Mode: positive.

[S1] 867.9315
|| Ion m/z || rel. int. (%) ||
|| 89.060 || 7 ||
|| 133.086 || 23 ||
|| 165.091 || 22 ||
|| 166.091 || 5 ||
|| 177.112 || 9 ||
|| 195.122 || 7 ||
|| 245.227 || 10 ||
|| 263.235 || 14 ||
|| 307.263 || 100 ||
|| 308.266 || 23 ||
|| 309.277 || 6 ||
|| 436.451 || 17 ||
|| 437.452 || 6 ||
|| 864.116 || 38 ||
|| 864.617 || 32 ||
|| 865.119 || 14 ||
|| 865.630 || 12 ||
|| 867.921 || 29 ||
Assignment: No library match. Formula: undetermined. Low-mass fragments fit 89.060 C4H9O2+. Eluted at 9.7 min.

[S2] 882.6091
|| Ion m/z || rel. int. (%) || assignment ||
|| 89.061 || 9 ||  ||
|| 133.086 || 24 ||  ||
|| 165.091 || 7 ||  ||
|| 177.113 || 11 ||  ||
|| 195.122 || 5 || C8H19O5+ ||
|| 239.149 || 5 || C10H23O6+ ||
|| 245.226 || 10 ||  ||
|| 263.237 || 13 ||  ||
|| 307.263 || 100 ||  ||
|| 308.267 || 24 ||  ||
|| 309.275 || 6 ||  ||
|| 729.409 || 5 ||  ||
|| 729.907 || 5 ||  ||
|| 821.613 || 5 ||  ||
|| 877.501 || 7 ||  ||
|| 879.146 || 8 ||  ||
|| 879.652 || 5 ||  ||
|| 882.596 || 25 ||  ||
Assignment: Tentative composition C45H89NO13P+. This ion alone may not settle the call. Eluted at 9.7 min.

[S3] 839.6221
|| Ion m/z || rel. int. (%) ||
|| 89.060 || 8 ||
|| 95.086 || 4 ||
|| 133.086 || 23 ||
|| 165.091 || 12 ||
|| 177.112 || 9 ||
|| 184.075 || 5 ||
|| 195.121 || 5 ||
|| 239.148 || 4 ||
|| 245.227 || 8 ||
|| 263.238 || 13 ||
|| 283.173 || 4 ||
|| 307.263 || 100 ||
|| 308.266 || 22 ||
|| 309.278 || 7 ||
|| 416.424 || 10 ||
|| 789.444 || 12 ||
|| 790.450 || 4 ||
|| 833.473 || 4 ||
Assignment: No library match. Formula: undetermined. Low-mass fragments fit 89.060 C4H9O2+. Eluted at 9.9 min.

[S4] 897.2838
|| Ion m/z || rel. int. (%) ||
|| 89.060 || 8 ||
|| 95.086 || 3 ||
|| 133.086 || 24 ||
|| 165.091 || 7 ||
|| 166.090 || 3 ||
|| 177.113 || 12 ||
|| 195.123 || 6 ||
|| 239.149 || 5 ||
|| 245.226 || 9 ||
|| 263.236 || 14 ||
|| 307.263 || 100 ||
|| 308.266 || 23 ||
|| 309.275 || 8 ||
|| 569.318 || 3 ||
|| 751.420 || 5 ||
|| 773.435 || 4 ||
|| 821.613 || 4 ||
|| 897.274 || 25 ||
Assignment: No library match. Formula: undetermined. Low-mass fragments fit 89.060 C4H9O2+. Eluted at 9.9 min.

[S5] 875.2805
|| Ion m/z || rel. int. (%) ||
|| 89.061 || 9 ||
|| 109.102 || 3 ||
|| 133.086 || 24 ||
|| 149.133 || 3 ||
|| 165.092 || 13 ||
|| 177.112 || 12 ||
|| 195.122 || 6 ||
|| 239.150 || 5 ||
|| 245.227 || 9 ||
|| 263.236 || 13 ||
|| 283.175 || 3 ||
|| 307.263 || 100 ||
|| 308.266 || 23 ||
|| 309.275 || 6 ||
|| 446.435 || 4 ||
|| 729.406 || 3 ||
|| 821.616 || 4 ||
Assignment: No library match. Formula: undetermined. Low-mass fragments fit 89.061 C4H9O2+. Eluted at 9.9 min.

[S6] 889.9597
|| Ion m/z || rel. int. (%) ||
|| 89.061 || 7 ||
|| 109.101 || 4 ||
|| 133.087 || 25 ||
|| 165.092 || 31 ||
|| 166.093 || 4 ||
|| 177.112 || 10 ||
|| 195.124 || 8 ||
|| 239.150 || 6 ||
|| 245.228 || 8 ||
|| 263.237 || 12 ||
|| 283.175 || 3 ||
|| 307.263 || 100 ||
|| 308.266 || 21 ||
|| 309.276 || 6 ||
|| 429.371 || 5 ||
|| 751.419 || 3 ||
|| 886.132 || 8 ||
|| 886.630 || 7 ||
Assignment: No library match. Formula: undetermined. Eluted at 9.9 min.

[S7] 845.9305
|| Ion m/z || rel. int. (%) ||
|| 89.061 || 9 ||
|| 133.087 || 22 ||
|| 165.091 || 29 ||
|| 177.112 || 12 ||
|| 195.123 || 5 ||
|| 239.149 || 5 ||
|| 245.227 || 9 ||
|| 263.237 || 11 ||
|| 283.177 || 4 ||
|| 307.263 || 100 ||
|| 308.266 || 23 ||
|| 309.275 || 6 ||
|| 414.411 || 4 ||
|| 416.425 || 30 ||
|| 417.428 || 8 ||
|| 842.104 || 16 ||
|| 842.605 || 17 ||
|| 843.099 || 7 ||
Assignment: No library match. Formula: undetermined. Low-mass fragments fit 89.061 C4H9O2+. Eluted at 9.9 min.

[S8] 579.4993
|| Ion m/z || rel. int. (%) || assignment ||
|| 97.102 || 31 || C7H13+ ||
|| 111.117 || 29 || C8H15+ ||
|| 123.118 || 19 || C9H15+ ||
|| 133.102 || 26 ||  ||
|| 135.116 || 23 ||  ||
|| 147.118 || 29 ||  ||
|| 149.133 || 30 || C11H17+ ||
|| 151.112 || 24 || C10H15O+ ||
|| 161.131 || 18 ||  ||
|| 163.148 || 27 || C12H19+ ||
|| 165.128 || 39 || C11H17O+ ||
|| 165.165 || 20 ||  ||
|| 179.142 || 31 ||  ||
|| 179.178 || 19 ||  ||
|| 193.160 || 19 || C13H21O+ ||
|| 245.227 || 84 ||  ||
|| 263.237 || 100 ||  ||
|| 264.241 || 20 ||  ||
Assignment: Tentative composition C36H67O5+. Eluted at 10.0 min.
Possible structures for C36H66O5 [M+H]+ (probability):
  CCCCCCC(O)CC=CCCCCCCCC(=O)OC(CC=CCCCCCCCC(=O)O)CCCCCC (0.16)
  CCCCCCC(O)CC=CCCCCCCCC(=O)OC(=O)CCCCCCCC=CCC(O)CCCCCC (0.07)
  CCCCCCC(CC=CCCCCCCCC(=O)O)OC(CC=CCCCCCCCC(=O)O)CCCCCC (0.05)
  10-[(Z)-10-hydroxyoctadec-12-enoyl]oxyoctadec-12-enoic acid, CCCCCC=CCC(O)CCCCCCCCC(=O)OC(CC=CCCCCC)CCCCCCCCC(=O)O (0.03)
  other (0.69)

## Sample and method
Source given for the study: food metagenome
Instrument: maXis
Sample: food category: beverage_nonalcoholic; material: beverage; setting: liquid; extract: ethanol-water (9:1); method: C18 reverse phase UHPLC, ESI positive, Bruker maXis impact HD
Title: GFOP - Food - Beverage - Data set 1
